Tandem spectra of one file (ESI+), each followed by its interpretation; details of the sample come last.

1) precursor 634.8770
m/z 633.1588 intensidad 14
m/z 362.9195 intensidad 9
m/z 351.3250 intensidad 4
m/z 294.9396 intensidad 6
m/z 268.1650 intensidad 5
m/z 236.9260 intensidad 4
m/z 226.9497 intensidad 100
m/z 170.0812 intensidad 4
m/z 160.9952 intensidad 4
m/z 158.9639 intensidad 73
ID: Reads as inorganic or metal-containing ion. tR 621 s.

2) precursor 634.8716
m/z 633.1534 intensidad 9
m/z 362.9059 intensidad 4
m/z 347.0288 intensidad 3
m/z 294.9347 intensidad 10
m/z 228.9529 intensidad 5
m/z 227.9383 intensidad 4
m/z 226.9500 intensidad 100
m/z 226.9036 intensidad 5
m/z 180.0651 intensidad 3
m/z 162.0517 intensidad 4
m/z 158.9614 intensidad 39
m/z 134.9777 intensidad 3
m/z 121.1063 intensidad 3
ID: Reads as inorganic or metal-containing ion. tR 623 s.

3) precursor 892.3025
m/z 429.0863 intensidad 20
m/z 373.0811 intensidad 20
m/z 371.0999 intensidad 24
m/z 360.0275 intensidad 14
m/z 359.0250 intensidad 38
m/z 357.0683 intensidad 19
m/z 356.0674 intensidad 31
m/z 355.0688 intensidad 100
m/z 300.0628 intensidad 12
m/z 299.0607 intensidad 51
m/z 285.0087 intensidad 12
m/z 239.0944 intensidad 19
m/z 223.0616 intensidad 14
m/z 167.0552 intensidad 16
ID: Reads as siloxane background ion. tR 628 s.

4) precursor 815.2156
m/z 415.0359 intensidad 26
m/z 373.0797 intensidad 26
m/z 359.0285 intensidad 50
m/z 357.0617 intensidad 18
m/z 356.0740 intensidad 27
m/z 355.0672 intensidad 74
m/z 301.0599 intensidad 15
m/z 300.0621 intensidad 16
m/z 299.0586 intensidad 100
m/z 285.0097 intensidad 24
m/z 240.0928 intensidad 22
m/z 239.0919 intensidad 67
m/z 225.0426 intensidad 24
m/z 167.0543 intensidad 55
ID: Reads as siloxane background ion. tR 629 s.

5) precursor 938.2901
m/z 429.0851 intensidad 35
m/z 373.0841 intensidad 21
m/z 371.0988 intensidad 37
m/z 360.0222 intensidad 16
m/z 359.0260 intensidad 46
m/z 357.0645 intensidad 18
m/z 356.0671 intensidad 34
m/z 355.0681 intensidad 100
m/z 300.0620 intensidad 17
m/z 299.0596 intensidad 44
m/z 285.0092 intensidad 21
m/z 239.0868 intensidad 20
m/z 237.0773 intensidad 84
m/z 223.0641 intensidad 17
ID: Reads as siloxane background ion. tR 630 s.

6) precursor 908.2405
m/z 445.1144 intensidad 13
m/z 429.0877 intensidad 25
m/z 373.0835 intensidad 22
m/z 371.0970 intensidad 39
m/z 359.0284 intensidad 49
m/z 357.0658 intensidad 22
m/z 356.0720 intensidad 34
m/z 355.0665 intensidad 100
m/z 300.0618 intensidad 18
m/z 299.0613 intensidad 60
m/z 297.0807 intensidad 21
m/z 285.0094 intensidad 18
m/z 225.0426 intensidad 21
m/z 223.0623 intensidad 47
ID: Reads as siloxane background ion. tR 632 s.

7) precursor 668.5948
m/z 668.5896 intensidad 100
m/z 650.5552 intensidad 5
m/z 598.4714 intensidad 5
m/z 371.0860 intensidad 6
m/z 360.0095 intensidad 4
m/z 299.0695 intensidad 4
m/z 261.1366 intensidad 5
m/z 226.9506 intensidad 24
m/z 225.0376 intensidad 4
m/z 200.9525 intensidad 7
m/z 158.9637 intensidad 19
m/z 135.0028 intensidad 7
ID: Best ion formula, uncertain: C42H79NNaO3+. This ion alone may not settle the call. tR 639 s.

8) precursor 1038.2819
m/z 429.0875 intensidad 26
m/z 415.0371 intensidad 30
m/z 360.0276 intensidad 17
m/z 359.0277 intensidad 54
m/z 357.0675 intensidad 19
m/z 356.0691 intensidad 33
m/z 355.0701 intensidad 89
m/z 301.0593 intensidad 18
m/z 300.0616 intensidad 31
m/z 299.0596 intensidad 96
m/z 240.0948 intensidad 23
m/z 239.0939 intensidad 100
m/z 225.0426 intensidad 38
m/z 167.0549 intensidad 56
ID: Reads as siloxane background ion. tR 641 s.

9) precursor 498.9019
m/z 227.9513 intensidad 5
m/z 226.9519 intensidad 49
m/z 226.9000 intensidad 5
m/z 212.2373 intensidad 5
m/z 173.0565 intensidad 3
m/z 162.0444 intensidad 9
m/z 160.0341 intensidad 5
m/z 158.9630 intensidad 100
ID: Reads as inorganic or metal-containing ion. tR 663 s.

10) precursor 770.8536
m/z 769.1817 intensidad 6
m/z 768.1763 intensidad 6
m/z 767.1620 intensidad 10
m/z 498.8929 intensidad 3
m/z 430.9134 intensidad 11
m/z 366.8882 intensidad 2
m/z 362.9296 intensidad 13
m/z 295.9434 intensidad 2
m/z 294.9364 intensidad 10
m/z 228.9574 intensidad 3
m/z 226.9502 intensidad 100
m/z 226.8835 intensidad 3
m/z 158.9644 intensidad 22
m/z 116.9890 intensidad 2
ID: Probably not a sample metabolite as such: salt cluster ion, C11H7O18F6Na10+. tR 665 s.

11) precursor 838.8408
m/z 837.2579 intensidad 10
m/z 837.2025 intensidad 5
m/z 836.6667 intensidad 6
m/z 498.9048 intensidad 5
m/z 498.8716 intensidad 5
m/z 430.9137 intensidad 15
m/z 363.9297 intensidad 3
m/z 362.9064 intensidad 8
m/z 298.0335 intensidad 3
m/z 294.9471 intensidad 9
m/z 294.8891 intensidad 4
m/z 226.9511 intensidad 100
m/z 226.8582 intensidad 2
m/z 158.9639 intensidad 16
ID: Probably not a sample metabolite as such: salt cluster ion, C12H8O20F6Na11+. A better scan would help confirm this. tR 666 s.

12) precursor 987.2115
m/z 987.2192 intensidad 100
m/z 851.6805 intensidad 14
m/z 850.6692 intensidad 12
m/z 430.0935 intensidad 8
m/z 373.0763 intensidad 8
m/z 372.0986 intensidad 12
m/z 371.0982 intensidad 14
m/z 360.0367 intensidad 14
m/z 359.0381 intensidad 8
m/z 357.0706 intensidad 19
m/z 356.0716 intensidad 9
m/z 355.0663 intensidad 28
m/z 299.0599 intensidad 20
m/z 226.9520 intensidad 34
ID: Reads as siloxane background ion. A better scan would help confirm this. tR 667 s.

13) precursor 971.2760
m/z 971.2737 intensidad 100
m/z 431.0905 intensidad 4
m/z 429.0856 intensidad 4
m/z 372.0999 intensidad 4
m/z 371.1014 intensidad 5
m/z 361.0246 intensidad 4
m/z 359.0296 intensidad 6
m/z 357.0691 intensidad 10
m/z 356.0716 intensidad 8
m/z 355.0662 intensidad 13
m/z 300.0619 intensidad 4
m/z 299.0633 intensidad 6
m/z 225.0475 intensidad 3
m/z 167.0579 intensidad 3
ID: Reads as siloxane background ion. tR 668 s.

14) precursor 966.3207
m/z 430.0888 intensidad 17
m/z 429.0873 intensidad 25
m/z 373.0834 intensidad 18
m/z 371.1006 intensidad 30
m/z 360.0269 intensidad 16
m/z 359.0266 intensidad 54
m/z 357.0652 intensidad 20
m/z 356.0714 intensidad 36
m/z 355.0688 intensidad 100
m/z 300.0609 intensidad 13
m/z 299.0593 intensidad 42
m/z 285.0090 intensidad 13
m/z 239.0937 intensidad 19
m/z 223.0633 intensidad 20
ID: Reads as siloxane background ion. tR 671 s.

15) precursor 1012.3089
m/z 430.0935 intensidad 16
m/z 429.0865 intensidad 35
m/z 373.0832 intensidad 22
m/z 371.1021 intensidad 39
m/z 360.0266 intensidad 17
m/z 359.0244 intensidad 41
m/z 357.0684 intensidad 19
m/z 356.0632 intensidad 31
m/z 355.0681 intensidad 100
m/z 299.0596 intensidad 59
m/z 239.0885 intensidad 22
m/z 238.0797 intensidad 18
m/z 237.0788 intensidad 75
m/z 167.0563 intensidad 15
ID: Reads as siloxane background ion. tR 675 s.

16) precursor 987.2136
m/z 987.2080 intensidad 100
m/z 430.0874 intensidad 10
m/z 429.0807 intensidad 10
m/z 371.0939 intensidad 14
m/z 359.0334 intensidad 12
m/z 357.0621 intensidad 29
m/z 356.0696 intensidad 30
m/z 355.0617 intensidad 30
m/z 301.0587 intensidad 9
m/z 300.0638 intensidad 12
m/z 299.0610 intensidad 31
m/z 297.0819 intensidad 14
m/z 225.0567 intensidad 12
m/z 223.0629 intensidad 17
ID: Reads as siloxane background ion. tR 677 s.

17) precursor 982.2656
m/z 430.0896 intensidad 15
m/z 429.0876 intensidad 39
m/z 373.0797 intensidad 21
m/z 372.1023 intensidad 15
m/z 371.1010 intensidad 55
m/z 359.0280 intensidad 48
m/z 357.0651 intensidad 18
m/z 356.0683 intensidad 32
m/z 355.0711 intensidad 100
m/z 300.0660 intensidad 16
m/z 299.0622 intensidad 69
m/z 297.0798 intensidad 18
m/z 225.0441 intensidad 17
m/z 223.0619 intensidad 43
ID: Reads as siloxane background ion. tR 679 s.

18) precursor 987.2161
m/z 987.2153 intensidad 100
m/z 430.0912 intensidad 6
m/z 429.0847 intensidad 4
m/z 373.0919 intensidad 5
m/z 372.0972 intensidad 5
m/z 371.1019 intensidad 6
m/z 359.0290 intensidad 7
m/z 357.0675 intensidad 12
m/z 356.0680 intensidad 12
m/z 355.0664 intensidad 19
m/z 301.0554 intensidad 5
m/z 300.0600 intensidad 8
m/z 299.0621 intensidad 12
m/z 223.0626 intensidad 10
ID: Reads as siloxane background ion. A better scan would help confirm this. tR 680 s.

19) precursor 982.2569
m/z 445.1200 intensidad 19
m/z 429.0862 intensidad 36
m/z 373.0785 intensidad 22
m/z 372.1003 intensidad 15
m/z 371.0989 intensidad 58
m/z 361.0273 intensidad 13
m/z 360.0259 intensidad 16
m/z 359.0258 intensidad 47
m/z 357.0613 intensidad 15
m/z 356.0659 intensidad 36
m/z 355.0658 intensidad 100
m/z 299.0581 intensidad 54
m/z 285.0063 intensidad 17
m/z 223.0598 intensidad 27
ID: Reads as siloxane background ion. tR 683 s.

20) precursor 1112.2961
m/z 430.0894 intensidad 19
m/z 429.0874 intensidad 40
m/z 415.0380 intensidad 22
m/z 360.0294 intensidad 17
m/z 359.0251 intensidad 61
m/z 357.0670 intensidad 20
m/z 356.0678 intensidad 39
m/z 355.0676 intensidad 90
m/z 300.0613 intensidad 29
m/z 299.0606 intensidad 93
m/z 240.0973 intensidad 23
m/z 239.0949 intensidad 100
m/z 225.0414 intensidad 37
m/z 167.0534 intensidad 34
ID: Reads as siloxane background ion. tR 688 s.

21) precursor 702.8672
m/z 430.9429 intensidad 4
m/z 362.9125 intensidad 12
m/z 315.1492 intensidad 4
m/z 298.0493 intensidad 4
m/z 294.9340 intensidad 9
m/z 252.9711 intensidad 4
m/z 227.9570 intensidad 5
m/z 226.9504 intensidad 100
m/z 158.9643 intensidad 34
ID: Probably not a sample metabolite as such: salt cluster ion, C10O10F15Na6+. tR 705 s.

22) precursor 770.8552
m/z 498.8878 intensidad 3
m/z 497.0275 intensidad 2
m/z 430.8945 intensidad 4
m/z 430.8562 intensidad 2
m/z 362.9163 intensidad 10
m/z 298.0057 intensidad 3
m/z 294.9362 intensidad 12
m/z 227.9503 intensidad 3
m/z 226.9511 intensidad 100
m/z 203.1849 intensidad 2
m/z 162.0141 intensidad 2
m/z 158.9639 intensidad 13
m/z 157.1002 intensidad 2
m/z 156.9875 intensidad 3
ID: Probably not a sample metabolite as such: salt cluster ion, C11H7O18F6Na10+. tR 710 s.

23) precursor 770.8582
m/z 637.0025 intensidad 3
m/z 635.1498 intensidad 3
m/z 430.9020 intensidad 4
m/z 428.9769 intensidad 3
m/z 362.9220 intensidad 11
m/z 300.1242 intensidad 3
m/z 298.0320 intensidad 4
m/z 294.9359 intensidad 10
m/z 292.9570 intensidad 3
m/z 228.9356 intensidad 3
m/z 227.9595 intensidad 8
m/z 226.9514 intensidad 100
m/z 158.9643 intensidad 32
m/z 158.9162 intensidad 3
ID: Probably not a sample metabolite as such: salt cluster ion, C11H7O18F6Na10+. tR 711 s.

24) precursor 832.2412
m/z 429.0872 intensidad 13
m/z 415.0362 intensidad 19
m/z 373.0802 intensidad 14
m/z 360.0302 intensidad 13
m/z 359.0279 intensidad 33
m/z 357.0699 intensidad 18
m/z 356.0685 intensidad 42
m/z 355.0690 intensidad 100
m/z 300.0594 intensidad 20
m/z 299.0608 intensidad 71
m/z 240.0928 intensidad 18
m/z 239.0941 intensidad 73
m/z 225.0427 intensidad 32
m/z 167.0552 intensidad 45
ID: Reads as siloxane background ion. tR 718 s.

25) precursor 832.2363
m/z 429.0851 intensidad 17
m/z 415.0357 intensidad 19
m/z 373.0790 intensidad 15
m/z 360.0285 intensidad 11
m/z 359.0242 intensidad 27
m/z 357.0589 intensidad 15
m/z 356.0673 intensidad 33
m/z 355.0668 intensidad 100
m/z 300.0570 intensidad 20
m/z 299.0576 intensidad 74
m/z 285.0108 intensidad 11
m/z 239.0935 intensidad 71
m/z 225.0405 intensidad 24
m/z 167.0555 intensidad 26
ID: Reads as siloxane background ion. tR 719 s.

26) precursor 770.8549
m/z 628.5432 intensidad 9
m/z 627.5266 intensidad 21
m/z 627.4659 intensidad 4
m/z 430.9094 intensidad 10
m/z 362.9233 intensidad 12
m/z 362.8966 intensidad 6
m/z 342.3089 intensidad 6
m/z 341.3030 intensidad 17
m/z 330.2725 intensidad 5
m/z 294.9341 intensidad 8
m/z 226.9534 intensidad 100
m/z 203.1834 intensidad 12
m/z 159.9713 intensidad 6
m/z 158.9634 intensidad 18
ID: Probably not a sample metabolite as such: salt cluster ion, C11H7O18F6Na10+. A better scan would help confirm this. tR 730 s.

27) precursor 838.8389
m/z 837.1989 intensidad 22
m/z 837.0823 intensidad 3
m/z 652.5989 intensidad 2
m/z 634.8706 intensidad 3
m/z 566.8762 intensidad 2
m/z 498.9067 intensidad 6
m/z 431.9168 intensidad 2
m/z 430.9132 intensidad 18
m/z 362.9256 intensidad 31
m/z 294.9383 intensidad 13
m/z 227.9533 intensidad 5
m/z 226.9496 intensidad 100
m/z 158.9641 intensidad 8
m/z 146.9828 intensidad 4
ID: Probably not a sample metabolite as such: salt cluster ion, C12H8O20F6Na11+. tR 736 s.

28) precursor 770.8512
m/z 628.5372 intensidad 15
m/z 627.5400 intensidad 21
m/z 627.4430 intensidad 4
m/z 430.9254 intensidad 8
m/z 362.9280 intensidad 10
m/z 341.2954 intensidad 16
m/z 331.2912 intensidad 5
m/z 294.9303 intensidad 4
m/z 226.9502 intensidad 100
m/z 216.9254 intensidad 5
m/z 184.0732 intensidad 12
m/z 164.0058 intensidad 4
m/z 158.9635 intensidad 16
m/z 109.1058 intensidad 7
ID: Probably not a sample metabolite as such: salt cluster ion, C11H7O18F6Na10+. A better scan would help confirm this. tR 737 s.

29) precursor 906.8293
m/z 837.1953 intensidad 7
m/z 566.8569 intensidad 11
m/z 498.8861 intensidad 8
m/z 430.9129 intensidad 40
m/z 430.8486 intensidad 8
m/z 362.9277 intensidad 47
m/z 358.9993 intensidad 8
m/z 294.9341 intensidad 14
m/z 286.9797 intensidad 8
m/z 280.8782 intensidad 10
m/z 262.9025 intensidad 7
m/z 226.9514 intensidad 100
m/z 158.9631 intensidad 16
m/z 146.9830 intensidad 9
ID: Probably not a sample metabolite as such: salt cluster ion, C13H13O26Na14+. A better scan would help confirm this. tR 738 s.

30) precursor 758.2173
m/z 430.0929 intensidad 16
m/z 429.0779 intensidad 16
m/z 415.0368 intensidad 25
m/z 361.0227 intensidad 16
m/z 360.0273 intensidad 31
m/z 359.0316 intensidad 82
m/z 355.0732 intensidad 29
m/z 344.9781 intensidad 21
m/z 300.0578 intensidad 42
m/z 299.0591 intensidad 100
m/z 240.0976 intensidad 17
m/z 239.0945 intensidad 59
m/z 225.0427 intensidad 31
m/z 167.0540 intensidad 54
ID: Reads as siloxane background ion. tR 783 s.

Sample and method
Source given for the study: animalia
Instrument: maXis
Preparation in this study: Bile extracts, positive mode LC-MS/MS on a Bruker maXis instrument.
Material: bile
Method: positive mode LC-MS/MS, maXis
Study: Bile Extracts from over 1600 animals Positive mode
Keywords: Bile Acids, Animals, Bile Salts
